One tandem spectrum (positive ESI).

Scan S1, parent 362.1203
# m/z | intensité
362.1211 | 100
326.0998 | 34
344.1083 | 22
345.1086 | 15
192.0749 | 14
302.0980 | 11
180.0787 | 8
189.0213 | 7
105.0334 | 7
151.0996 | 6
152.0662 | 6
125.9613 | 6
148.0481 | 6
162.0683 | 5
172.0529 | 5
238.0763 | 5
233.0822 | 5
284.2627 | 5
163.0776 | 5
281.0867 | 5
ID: Neutral losses: H2O to 344.1083, 2 H2O to 326.0998, C2H4O2 to 302.0980. No confident formula. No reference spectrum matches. Observed at 1.4 min.

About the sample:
Acquired on: maXis
Run type: standard
Material: tetrodotoxin
Study: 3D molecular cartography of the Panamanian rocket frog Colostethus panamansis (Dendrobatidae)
